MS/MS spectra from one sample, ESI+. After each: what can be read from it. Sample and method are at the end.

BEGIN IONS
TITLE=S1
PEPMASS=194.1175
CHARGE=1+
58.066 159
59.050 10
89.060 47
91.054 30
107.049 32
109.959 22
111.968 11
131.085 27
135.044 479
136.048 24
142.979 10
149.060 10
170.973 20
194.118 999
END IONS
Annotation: [M]+ of C11H16NO2; best candidate, uncertain: (4-carboxyphenyl)methyl-trimethylazanium, C[N+](C)(C)Cc1ccc(C(=O)O)cc1. Elutes at 2.5 min.
Possible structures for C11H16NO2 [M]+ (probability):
  (4-carboxyphenyl)methyl-trimethylazanium, C[N+](C)(C)Cc1ccc(C(=O)O)cc1: 0.55
  (3-carboxyphenyl)methyl-trimethylazanium, C[N+](C)(C)Cc1cccc(C(=O)O)c1: 0.06
  none of these: 0.39
Fragment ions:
  58.066 C3H8N+
  91.054 C7H7+
  107.049 C7H7O+ (C4H9NO lost)
  131.085 C10H11+ (CH5NO2 lost)
  135.044 C8H7O2+ (C3H9N lost)
  194.118 C11H16NO2+ (precursor)

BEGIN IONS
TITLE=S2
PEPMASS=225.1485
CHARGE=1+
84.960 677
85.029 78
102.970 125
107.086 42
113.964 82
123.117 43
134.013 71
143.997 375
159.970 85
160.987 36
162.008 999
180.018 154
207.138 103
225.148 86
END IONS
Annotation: Tentative composition C13H21O3+. A better scan would help confirm this. Some main peaks are unassigned, so the spectrum may be mixed. Elutes at 2.6 min.

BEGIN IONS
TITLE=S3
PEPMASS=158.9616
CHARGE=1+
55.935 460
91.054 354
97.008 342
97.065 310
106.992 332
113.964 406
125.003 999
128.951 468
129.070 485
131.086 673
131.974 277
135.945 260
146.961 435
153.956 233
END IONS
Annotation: Reads as iron adduct ion (FeC3H5NO3+). Elutes at 2.6 min.

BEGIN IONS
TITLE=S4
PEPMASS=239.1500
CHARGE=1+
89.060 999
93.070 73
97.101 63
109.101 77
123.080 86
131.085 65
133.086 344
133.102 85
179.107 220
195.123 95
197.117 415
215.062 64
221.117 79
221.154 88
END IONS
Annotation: Tentative composition C10H23O6+. Elutes at 2.4 min.
Fragment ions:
  89.060 C4H9O2+
  93.070 C7H9+
  97.101 C7H13+
  109.101 C8H13+
  123.080 C8H11O+
  131.085 C10H11+
  133.086 C6H13O3+
  195.123 C8H19O5+ (C2H4O lost)

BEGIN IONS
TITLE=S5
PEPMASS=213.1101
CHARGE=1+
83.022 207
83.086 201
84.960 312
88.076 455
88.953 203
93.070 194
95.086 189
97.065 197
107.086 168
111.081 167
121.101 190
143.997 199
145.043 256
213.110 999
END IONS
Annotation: Tentative composition C9H18NaO4+. This spectrum alone may not be enough to confirm it. Elutes at 2.7 min.

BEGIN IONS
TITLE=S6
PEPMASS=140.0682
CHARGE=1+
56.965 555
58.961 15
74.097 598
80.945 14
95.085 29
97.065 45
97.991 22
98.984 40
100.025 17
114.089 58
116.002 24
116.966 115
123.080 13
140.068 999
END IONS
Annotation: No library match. No formula scored well. Elutes at 2.5 min.

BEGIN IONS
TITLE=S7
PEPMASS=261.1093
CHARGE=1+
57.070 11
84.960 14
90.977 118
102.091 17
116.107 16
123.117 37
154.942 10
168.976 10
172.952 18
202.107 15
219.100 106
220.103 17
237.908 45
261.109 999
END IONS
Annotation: Tentative composition C13H18NaO4+. This spectrum alone may not be enough to confirm it. Elutes at 2.4 min.

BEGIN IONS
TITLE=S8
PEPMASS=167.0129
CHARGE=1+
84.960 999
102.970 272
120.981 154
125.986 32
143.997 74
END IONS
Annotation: Reads as inorganic or metal-containing ion. Elutes at 2.5 min.

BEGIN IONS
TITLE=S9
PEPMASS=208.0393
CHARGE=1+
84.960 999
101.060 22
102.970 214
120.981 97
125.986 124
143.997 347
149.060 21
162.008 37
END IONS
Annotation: Reads as calcium adduct ion (CaC7H10N3O2+). Elutes at 2.7 min.

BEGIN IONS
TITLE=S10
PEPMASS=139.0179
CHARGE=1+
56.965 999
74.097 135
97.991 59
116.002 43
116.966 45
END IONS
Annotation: Reads as inorganic or metal-containing ion. Elutes at 2.6 min.

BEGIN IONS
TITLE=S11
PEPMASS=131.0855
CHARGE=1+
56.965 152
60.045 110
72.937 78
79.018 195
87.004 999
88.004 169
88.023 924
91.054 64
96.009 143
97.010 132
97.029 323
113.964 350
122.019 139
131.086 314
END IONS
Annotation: Tentative composition C10H11+. Possibly formed in the source. Some main peaks are unassigned, so the spectrum may be mixed. Elutes at 2.7 min.

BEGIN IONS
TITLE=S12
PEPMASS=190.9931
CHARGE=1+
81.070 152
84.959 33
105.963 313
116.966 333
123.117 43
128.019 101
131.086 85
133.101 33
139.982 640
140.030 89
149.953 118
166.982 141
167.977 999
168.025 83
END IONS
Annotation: Reads as inorganic or metal-containing ion. Elutes at 2.4 min.

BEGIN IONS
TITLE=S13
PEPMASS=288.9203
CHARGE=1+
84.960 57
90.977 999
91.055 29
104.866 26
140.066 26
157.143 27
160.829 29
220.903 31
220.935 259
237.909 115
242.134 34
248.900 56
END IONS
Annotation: Reads as inorganic or metal-containing ion. Elutes at 2.7 min.

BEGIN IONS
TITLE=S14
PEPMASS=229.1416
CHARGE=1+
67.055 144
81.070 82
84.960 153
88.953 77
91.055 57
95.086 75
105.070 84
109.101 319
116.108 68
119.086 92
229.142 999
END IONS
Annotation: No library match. No formula scored well. By mass alone: 109.101 C8H13+. Elutes at 2.7 min.

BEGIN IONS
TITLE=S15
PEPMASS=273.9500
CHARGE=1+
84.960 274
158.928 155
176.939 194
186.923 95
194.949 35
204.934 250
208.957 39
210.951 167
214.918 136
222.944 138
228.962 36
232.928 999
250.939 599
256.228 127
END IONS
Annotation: Reads as inorganic or metal-containing ion. Elutes at 2.7 min.

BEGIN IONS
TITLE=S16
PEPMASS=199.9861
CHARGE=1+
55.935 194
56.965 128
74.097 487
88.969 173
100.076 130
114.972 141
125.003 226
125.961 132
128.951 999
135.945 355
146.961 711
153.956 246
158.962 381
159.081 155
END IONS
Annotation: Reads as inorganic or metal-containing ion. Elutes at 2.4 min.

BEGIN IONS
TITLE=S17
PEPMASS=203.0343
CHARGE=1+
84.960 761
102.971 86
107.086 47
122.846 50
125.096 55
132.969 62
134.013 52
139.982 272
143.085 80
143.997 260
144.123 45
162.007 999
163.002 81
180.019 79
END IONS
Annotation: Reads as calcium adduct ion (CaC5H11N2O4+). Elutes at 2.5 min.

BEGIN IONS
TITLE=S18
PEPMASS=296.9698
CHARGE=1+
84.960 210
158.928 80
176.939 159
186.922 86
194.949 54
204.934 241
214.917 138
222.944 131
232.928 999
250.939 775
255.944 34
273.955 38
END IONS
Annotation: Reads as inorganic or metal-containing ion. Elutes at 2.6 min.

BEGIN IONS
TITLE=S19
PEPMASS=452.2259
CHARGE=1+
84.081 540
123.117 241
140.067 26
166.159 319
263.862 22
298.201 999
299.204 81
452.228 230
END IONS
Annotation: [M+Na]+ of C21H35NO8; best candidate, uncertain: COC(=O)CCC(=O)OCCN1C(C)(C)CC(OC(=O)CCC(=O)OC)CC1(C)C. Elutes at 2.6 min.
Possible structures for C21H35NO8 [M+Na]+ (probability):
  COC(=O)CCC(=O)OCCN1C(C)(C)CC(OC(=O)CCC(=O)OC)CC1(C)C: 0.52
  none of these: 0.48
Fragment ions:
  84.081 C5H10N+
  123.117 C9H15+
  166.159 C11H20N+
  298.201 C16H28NO4+
  452.228 C21H35NNaO8+ (precursor)

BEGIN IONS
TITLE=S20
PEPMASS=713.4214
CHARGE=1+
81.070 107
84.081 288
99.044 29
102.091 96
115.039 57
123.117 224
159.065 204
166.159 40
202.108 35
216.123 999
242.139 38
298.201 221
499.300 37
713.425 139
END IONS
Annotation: Tentative composition C36H61N2O12+. Elutes at 2.7 min.
Fragment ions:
  81.070 C6H9+
  84.081 C5H10N+
  102.091 C5H12NO+
  115.039 C5H7O3+
  123.117 C9H15+
  159.065 C7H11O4+
  216.123 C10H18NO4+
  298.201 C16H28NO4+
  713.425 C36H61N2O12+ (precursor)

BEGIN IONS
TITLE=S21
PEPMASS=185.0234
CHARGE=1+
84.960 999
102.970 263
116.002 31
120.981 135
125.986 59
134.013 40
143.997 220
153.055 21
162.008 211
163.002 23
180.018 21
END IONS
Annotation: Reads as calcium adduct ion (CaC5H9N2O3+). Elutes at 2.4 min.

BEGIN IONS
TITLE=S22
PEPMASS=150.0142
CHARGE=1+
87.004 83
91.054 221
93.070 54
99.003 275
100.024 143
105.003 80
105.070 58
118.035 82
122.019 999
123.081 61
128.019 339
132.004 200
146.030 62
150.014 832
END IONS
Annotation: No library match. No formula scored well. Losses from the precursor: H2O to 132.004, CO to 122.019. Elutes at 2.5 min.

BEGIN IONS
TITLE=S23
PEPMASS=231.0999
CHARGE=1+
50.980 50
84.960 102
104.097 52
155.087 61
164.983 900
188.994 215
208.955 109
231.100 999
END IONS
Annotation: Reads as inorganic or metal-containing ion. Elutes at 2.6 min.

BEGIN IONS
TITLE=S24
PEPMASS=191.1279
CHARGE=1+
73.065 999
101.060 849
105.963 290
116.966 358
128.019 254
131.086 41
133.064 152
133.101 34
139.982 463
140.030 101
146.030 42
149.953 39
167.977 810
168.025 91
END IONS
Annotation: C9H19O4+; most likely C9H18O4 as [M+H]+. No structure assigned. Some main peaks are unassigned, so the spectrum may be mixed. Elutes at 2.7 min.

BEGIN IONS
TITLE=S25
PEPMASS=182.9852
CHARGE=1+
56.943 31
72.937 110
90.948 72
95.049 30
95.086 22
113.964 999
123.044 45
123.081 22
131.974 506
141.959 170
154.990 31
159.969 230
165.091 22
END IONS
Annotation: Reads as inorganic or metal-containing ion. Elutes at 2.5 min.

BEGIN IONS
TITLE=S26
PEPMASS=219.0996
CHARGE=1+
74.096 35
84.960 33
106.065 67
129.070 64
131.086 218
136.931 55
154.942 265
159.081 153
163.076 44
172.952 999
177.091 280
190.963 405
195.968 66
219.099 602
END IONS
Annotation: Reads as inorganic or metal-containing ion. A better scan would help confirm this. Elutes at 2.6 min.

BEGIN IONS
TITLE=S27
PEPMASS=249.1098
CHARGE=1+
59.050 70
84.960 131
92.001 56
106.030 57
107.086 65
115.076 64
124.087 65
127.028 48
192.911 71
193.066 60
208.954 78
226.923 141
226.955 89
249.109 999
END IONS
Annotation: Composition C12H18NaO4+; not identified further. Another ion of the same compound would help confirm this. Elutes at 2.5 min.

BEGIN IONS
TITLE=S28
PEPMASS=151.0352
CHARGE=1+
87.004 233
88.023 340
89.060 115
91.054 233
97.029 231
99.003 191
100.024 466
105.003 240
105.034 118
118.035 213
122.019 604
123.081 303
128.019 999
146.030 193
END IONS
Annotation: Reads as magnesium adduct ion (MgC5H7N2O2+). Elutes at 2.6 min.

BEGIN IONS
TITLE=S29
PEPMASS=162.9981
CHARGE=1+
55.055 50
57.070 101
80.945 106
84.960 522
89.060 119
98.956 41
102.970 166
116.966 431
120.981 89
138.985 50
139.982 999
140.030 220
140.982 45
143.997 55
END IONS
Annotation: Reads as inorganic or metal-containing ion. Elutes at 2.4 min.

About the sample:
Acquired on: Q Exactive
Study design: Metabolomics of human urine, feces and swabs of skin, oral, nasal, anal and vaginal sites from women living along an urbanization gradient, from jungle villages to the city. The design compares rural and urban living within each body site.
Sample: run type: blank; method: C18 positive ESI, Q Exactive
Study: Amerindians UrbanizationGradient
